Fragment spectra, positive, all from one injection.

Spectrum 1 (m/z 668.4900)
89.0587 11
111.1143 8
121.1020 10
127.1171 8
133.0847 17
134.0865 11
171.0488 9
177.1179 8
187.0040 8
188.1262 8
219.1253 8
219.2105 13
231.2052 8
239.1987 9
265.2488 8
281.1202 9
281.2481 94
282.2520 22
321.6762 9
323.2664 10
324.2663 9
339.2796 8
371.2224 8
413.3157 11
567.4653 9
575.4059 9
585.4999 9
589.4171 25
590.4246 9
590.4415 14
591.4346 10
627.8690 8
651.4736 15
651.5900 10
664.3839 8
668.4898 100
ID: Neutral losses: C6H6 to 590.4415. Low-mass fragments fit 121.1020 C9H13+, 89.0587 C4H9O2+. No confident formula. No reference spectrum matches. Retention time: 7.4 min.

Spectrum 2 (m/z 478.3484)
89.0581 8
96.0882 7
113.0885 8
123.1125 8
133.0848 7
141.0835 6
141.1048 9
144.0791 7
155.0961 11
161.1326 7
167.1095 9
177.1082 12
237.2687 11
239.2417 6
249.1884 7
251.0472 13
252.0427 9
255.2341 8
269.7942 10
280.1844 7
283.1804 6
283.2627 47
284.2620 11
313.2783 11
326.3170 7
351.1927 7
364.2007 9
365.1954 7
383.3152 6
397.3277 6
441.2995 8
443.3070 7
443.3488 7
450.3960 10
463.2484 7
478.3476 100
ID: Low-mass fragments fit 161.1326 C12H17+, 89.0581 C4H9O2+. Possible markers: 89.0581 (polyethylene glycol unit). No confident formula. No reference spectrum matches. Retention time: 7.7 min.

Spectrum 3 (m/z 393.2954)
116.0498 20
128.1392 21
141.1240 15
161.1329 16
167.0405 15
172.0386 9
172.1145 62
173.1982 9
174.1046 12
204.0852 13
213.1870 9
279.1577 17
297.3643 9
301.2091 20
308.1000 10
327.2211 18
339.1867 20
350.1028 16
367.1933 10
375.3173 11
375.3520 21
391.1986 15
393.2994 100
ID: Low-mass fragments fit 161.1329 C12H17+, 116.0498 C8H6N+. No confident formula. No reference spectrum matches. Retention time: 8.1 min.

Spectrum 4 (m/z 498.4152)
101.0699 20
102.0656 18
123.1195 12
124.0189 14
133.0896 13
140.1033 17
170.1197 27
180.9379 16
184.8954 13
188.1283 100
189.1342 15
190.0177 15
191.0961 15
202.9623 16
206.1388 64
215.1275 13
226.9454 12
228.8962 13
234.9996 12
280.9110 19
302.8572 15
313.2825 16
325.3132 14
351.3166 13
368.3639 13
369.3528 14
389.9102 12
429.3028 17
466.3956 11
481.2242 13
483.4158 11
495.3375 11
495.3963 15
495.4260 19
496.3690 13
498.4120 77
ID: Ion formula probably C29H56NO5+. Some main peaks are unassigned, so the spectrum may be mixed. Retention time: 8.6 min.

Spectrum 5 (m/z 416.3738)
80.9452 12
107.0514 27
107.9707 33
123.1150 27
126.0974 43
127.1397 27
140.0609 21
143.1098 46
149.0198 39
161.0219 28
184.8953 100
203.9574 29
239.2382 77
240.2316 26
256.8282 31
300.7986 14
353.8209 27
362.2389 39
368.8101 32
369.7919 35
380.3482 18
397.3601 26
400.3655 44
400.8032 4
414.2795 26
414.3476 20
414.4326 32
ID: Ion formula probably C24H50NO4+. This ion alone may not settle the call. Some main peaks are unassigned, so the spectrum may be mixed. Retention time: 8.8 min.

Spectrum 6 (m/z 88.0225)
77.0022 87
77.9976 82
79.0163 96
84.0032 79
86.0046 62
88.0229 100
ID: The ion is C3H6NS+. Retention time: 10.0 min.

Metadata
Sample origin: Homo sapiens
MS platform: maXis
Material: skin swab, Face
Clinical group: healthy
Treatment: personal products resumed
Time: week 9
Method: C18 positive ESI, maXis Q-TOF
Study: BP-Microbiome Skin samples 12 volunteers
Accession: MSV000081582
